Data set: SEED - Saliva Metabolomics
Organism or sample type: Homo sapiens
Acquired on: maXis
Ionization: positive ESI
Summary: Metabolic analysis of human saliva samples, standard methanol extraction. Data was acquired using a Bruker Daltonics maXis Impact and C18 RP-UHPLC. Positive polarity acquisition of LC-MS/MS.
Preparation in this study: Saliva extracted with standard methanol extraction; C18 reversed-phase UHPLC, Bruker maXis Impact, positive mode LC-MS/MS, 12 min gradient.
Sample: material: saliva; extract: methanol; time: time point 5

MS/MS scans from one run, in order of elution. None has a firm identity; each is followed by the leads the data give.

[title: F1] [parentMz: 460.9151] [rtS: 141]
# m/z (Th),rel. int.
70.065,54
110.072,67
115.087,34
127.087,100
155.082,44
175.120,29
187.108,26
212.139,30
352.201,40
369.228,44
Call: Low-mass fragments fit 115.087 C5H11N2O+, 70.065 C4H8N+. Commonly read as 70.065 (proline immonium), though other structures fit.

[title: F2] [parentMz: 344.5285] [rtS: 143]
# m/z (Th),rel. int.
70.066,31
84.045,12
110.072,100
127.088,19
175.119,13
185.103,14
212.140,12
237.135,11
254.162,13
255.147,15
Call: Low-mass fragments fit 127.088 C6H11N2O+, 84.045 C4H6NO+, 70.066 C4H8N+. Commonly read as 70.066 (proline immonium), though other structures fit.

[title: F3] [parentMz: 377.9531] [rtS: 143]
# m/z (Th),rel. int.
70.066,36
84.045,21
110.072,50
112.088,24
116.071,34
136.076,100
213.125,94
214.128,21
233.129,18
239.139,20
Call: Low-mass fragments fit 116.071 C5H10NO2+, 84.045 C4H6NO+, 70.066 C4H8N+. Commonly read as 84.045 (glutamate or glutamine fragment), 70.066 (proline immonium), though other structures fit.

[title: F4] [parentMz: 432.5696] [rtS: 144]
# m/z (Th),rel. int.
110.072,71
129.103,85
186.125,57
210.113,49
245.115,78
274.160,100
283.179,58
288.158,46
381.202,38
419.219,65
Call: No confident match or formula.

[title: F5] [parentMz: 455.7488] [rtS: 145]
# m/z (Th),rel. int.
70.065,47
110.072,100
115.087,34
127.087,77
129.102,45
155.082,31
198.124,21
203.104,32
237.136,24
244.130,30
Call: Low-mass fragments fit 115.087 C5H11N2O+, 70.065 C4H8N+. Commonly read as 70.065 (proline immonium), though other structures fit.

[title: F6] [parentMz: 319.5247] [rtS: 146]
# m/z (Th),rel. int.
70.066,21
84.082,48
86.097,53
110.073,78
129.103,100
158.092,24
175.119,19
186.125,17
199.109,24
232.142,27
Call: Low-mass fragments fit 86.097 C5H12N+, 84.082 C5H10N+, 70.066 C4H8N+. Commonly read as 86.097 (leucine or isoleucine immonium), 84.082 (lysine or pipecolate immonium), 70.066 (proline immonium), though other structures fit.

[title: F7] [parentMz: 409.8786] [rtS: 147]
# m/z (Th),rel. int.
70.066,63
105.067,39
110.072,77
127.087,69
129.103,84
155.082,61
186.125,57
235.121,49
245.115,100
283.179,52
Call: Low-mass fragments fit 70.066 C4H8N+. Commonly read as 70.066 (proline immonium), though other structures fit.

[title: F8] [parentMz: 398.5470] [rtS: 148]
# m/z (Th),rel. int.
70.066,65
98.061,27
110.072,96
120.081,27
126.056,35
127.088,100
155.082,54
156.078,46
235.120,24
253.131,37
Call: Low-mass fragments fit 98.061 C5H8NO+, 70.066 C4H8N+. Commonly read as 70.066 (proline immonium), though other structures fit.

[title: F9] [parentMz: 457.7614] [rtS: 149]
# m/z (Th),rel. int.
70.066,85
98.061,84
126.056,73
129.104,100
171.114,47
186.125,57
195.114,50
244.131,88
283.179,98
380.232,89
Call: Low-mass fragments fit 70.066 C4H8N+. Commonly read as 70.066 (proline immonium), though other structures fit.

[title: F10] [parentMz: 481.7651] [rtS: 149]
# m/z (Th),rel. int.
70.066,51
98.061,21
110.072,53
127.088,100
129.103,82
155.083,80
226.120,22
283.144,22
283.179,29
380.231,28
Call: Low-mass fragments fit 70.066 C4H8N+. Commonly read as 70.066 (proline immonium), though other structures fit.

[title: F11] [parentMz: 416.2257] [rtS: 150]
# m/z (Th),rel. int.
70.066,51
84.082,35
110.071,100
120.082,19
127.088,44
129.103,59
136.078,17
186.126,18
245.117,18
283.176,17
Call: Low-mass fragments fit 84.082 C5H10N+, 70.066 C4H8N+. Commonly read as 84.082 (lysine or pipecolate immonium), 70.066 (proline immonium), though other structures fit.

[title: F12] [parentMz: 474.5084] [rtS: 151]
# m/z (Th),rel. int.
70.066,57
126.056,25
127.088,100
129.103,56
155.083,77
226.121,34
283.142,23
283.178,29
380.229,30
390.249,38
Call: Low-mass fragments fit 126.056 C6H8NO2+, 70.066 C4H8N+. Commonly read as 70.066 (proline immonium), though other structures fit.

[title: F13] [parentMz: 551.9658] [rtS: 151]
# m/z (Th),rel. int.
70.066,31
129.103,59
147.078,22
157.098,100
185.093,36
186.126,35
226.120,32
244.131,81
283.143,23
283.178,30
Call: Low-mass fragments fit 70.066 C4H8N+. Commonly read as 70.066 (proline immonium), though other structures fit.

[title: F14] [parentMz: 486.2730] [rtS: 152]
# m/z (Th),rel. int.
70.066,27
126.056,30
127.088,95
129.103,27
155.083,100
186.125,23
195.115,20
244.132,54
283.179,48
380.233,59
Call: Formula candidates: C30H36N3O3+, score 0.09. Low-mass fragments fit 70.066 C4H8N+. Commonly read as 70.066 (proline immonium), though other structures fit.

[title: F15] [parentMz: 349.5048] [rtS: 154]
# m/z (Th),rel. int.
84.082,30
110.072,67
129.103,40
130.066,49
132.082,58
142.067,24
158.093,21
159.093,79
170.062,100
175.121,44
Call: Low-mass fragments fit 84.082 C5H10N+. Commonly read as 84.082 (lysine or pipecolate immonium), though other structures fit.

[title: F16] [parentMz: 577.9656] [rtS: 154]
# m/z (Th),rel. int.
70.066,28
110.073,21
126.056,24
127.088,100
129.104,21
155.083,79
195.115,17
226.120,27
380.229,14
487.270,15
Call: Low-mass fragments fit 70.066 C4H8N+. Commonly read as 70.066 (proline immonium), though other structures fit.

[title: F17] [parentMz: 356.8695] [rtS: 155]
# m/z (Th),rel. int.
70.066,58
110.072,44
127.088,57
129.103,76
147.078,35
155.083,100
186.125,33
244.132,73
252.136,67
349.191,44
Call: Low-mass fragments fit 127.088 C6H11N2O+, 70.066 C4H8N+. Commonly read as 70.066 (proline immonium), though other structures fit.

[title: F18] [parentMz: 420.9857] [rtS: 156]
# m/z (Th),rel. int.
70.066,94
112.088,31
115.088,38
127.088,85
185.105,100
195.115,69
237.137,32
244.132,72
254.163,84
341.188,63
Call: Low-mass fragments fit 127.088 C6H11N2O+, 115.088 C5H11N2O+, 70.066 C4H8N+. Commonly read as 70.066 (proline immonium), though other structures fit.

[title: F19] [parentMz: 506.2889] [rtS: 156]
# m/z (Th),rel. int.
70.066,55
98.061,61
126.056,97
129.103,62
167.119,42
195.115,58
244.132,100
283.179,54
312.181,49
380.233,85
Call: Low-mass fragments fit 167.119 C9H15N2O+, 126.056 C6H8NO2+, 70.066 C4H8N+. Commonly read as 70.066 (proline immonium), though other structures fit.

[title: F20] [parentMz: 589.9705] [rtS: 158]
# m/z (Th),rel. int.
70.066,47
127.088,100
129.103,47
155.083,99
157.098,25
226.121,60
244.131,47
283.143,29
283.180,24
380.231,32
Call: Low-mass fragments fit 70.066 C4H8N+. Commonly read as 70.066 (proline immonium), though other structures fit.

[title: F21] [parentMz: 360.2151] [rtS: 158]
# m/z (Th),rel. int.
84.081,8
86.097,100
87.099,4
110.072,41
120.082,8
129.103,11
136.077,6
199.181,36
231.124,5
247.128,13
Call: Likely formula C16H29N3O6 ([M+H]+, ion C16H30N3O6+).
Assigned peaks: 84.081 C5H10N+ | 86.097 C5H12N+ | 110.072 C5H8N3+ | 136.077 C8H10NO+ | 199.181 C11H23N2O+ | 247.128 C10H19N2O5+
Candidates for C16H29N3O6 [M+H]+, with the chance of each: Ile-Ile-Asp, CCC(C)C(N)C(=O)NC(C(=O)NC(CC(=O)O)C(=O)O)C(C)CC, p=0.11 | Ile-Leu-Asp, CCC(C)C(N)C(=O)NC(CC(C)C)C(=O)NC(CC(=O)O)C(=O)O, p=0.09 | Leu-Ile-Asp, CCC(C)C(NC(=O)C(N)CC(C)C)C(=O)NC(CC(=O)O)C(=O)O, p=0.08 | Leu-Leu-Asp, CC(C)CC(N)C(=O)NC(CC(C)C)C(=O)NC(CC(=O)O)C(=O)O, p=0.06 | none of these, p=0.66

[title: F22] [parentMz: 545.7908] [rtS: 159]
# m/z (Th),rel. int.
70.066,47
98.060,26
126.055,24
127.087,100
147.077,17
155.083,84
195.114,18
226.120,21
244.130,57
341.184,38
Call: Low-mass fragments fit 70.066 C4H8N+. Commonly read as 70.066 (proline immonium), though other structures fit.

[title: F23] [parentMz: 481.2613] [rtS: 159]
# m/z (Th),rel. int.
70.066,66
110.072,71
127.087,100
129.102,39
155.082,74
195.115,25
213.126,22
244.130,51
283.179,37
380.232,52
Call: Low-mass fragments fit 70.066 C4H8N+. Commonly read as 70.066 (proline immonium), though other structures fit.

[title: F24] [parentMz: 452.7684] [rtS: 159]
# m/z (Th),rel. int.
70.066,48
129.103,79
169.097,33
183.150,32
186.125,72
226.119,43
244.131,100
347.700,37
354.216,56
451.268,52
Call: Low-mass fragments fit 70.066 C4H8N+. Commonly read as 70.066 (proline immonium), though other structures fit.

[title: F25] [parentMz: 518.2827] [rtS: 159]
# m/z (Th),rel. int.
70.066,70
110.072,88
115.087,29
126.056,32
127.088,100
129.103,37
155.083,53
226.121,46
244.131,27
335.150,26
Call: Low-mass fragments fit 115.087 C5H11N2O+, 70.066 C4H8N+. Commonly read as 70.066 (proline immonium), though other structures fit.

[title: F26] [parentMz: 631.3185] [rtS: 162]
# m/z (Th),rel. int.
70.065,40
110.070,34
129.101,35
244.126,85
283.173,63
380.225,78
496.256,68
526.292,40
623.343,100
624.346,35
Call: Low-mass fragments fit 70.065 C4H8N+. Commonly read as 70.065 (proline immonium), though other structures fit.

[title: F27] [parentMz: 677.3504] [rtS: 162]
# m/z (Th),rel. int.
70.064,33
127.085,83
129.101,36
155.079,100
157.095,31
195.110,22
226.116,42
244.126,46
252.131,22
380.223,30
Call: Low-mass fragments fit 70.064 C4H8N+. Commonly read as 70.064 (proline immonium), though other structures fit.

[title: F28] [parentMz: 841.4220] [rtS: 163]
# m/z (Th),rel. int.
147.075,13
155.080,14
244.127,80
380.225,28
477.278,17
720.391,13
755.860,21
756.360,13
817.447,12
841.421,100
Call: Low-mass fragments fit 147.075 C5H11N2O3+.

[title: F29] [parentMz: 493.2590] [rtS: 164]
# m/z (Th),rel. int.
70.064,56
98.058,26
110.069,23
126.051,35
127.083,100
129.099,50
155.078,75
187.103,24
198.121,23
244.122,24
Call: Low-mass fragments fit 70.064 C4H8N+. Commonly read as 70.064 (proline immonium), though other structures fit.

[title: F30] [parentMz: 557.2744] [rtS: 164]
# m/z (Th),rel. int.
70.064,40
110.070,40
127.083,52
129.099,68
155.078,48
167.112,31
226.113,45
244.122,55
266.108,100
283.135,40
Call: Low-mass fragments fit 70.064 C4H8N+. Commonly read as 70.064 (proline immonium), though other structures fit.

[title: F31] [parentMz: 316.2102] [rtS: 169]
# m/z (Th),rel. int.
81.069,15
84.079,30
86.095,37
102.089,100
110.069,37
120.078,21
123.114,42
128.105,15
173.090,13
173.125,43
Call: Tentative composition C16H30NO5+.
Assigned peaks: 81.069 C6H9+ | 84.079 C5H10N+ | 86.095 C5H12N+ | 102.089 C5H12NO+ | 128.105 C7H14NO+
Candidates for C16H29NO5 [M+H]+, with the chance of each: COC(=O)CCC(=O)OCCN1C(C)(C)CC(O)CC1(C)C, p=0.24 | CC1(C)CC(OC(=O)CCCC(=O)O)CC(C)(C)N1CCO (in silico), p=0.05 | C=C(CC(=O)OC)OOCCN1C(C)(C)CC(O)CC1(C)C, p=0.04 | none of these, p=0.67

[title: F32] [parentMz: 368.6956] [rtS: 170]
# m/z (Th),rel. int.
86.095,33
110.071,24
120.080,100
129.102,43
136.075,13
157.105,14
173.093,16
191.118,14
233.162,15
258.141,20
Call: Low-mass fragments fit 86.095 C5H12N+. Commonly read as 86.095 (leucine or isoleucine immonium), though other structures fit.

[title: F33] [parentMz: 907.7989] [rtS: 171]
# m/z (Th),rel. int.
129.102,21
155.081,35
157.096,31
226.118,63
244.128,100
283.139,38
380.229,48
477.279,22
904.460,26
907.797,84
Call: Unknown.

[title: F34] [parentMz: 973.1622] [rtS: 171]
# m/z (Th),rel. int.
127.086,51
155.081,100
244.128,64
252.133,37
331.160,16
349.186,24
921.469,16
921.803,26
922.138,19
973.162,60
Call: Not annotated.
